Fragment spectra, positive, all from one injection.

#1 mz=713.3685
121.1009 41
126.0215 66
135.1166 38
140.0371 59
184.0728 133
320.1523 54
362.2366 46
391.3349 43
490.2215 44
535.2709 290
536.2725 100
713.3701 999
No formula scored well. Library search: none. Retention time: 1038 s.

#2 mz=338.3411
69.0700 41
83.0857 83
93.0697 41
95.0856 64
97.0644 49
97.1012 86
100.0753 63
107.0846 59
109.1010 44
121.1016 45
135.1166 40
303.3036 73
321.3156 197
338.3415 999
Tentatively the lipid FA 22:1 amide (C22H43NO, [M+H]+). Retention time: 1008 s.
Peak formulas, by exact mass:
338.3415 C22H44NO+ (precursor)
321.3156 C22H41O+
303.3036 C22H39+
109.1010 C8H13+
107.0846 C8H11+
100.0753 C5H10NO+
97.1012 C7H13+
97.0644 C6H9O+
95.0856 C7H11+
93.0697 C7H9+
83.0857 C6H11+
69.0700 C5H9+

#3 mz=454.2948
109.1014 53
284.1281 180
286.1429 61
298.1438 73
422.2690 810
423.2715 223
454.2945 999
C28H40NO4+; most likely C28H39NO4 as [M+H]+. No structure assigned. Retention time: 1010 s.
Peak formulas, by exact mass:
454.2945 C28H40NO4+ (precursor)
422.2690 C27H36NO3+
298.1438 C18H20NO3+
286.1429 C17H20NO3+
284.1281 C17H18NO3+
109.1014 C8H13+

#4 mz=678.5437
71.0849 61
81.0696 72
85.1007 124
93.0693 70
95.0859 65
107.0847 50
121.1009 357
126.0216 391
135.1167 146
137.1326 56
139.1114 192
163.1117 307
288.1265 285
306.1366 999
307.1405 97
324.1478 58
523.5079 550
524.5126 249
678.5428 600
Small ions: 137.1326 C10H17+, 95.0859 C7H11+, 85.1007 C6H13+, 81.0696 C6H9+, 71.0849 C5H11+. Tentative formulas, best first: C37H77NO7P+ 0.37. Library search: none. Retention time: 1037 s.

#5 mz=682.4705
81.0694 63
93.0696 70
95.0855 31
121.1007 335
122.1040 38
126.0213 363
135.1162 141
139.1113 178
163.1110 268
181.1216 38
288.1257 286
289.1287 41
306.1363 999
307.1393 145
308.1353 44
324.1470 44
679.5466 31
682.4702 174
Tentative composition C38H68NO7S+. Retention time: 1013 s.
Peak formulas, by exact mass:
682.4702 C38H68NO7S+ (precursor)
324.1470 C13H26NO6S+
306.1363 C13H24NO5S+
288.1257 C13H22NO4S+
163.1110 C11H15O+
139.1113 C9H15O+
126.0213 C2H8NO3S+
93.0696 C7H9+
81.0694 C6H9+

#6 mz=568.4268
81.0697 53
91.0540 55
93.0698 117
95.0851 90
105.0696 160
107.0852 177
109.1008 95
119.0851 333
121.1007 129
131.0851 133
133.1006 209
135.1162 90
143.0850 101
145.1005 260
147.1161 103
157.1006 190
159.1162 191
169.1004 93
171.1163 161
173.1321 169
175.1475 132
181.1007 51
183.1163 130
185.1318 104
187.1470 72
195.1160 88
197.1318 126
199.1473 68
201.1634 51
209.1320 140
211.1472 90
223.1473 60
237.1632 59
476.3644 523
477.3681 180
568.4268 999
Small ions: 173.1321 C13H17+, 143.0850 C11H11+, 131.0851 C10H11+, 119.0851 C9H11+, 109.1008 C8H13+, 107.0852 C8H11+, 105.0696 C8H9+, 95.0851 C7H11+, 93.0698 C7H9+, 91.0540 C7H7+, 81.0697 C6H9+. No formula scored well. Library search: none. Retention time: 1039 s.

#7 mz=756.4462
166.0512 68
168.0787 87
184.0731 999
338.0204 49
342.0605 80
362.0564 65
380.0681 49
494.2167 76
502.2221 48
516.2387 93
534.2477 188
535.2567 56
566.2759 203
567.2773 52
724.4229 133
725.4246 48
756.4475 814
Mass differences fit CH4O to 724.4229. Tentative formulas, best first: C46H62NO8+ 0.11. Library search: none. Retention time: 1019 s.

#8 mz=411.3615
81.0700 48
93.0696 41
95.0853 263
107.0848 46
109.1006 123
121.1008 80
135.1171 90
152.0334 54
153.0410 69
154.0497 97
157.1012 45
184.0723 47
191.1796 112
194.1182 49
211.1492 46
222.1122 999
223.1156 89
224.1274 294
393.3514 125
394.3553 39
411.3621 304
Tentative composition C29H47O+. Much of the strong signal is not assigned to this ion. Retention time: 1024 s.

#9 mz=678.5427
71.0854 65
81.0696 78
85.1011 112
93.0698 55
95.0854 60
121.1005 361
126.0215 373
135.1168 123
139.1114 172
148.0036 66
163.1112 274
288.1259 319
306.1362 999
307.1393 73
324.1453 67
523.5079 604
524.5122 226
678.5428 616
Small ions: 95.0854 C7H11+, 93.0698 C7H9+, 85.1011 C6H13+, 81.0696 C6H9+, 71.0854 C5H11+. Tentative formulas, best first: C37H77NO7P+ 0.38. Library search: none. Retention time: 1039 s.

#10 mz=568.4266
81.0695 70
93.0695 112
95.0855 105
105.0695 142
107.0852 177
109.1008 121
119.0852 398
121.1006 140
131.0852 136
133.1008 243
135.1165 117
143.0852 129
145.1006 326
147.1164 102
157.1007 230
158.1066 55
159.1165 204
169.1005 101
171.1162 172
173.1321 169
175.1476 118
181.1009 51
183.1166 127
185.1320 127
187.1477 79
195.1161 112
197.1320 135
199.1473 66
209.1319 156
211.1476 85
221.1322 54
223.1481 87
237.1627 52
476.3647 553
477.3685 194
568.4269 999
Small ions: 173.1321 C13H17+, 159.1165 C12H15+, 157.1007 C12H13+, 147.1164 C11H15+, 145.1006 C11H13+, 143.0852 C11H11+, 133.1008 C10H13+, 131.0852 C10H11+, 119.0852 C9H11+, 109.1008 C8H13+, 107.0852 C8H11+, 105.0695 C8H9+, 95.0855 C7H11+, 93.0695 C7H9+, 81.0695 C6H9+. Tentative formulas, best first: C36H59NO2P+ 0.09. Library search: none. Retention time: 1037 s.

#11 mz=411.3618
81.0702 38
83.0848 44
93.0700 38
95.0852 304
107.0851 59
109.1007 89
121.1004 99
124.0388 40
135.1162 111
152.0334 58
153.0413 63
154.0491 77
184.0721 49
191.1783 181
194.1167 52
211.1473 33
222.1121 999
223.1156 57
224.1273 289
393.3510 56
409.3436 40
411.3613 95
Tentative composition C29H47O+. Much of the strong signal is not assigned to this ion. Retention time: 1014 s.

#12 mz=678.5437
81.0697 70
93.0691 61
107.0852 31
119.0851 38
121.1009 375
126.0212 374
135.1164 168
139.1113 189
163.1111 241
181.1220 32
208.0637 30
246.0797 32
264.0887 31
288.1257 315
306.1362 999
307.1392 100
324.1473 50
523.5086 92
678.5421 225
Small ions: 81.0697 C6H9+. No formula scored well. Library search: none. Retention time: 1004 s.

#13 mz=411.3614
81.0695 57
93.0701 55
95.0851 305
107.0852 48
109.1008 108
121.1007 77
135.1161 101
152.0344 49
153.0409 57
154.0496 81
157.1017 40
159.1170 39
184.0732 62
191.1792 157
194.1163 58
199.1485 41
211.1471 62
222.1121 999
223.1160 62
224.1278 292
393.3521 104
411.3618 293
Tentative composition C29H47O+. Much of the strong signal is not assigned to this ion. Retention time: 1025 s.

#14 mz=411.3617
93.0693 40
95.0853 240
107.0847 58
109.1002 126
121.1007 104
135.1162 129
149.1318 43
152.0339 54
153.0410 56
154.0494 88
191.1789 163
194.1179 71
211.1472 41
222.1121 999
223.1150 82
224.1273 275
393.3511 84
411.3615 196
Tentative composition C29H47O+. Much of the strong signal is not assigned to this ion. Retention time: 1022 s.

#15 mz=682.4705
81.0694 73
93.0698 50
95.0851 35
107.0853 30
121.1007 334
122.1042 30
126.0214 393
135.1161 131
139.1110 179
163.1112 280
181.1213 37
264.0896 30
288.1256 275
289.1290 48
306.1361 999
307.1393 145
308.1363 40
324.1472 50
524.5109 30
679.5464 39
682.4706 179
Tentative composition C38H68NO7S+. Retention time: 1015 s.
Peak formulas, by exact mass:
682.4706 C38H68NO7S+ (precursor)
324.1472 C13H26NO6S+
306.1361 C13H24NO5S+
288.1256 C13H22NO4S+
163.1112 C11H15O+
139.1110 C9H15O+
126.0214 C2H8NO3S+
93.0698 C7H9+
81.0694 C6H9+

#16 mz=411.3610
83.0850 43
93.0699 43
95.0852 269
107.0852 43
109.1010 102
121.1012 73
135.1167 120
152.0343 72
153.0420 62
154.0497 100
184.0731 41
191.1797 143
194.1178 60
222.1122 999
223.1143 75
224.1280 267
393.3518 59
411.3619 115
Tentative composition C29H47O+. Much of the strong signal is not assigned to this ion. Retention time: 1019 s.

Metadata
Organism or sample type: Dactylospongia (sponge)
Preparation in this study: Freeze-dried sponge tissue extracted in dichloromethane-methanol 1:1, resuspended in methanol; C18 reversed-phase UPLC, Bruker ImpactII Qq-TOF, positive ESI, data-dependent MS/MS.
This injection: extract: dichloromethane-methanol (1:1); setting: Solomon Islands; method: C18 reversed phase, positive ESI, Bruker ImpactII Qq-TOF; material: frozen sponge tissue
Dataset: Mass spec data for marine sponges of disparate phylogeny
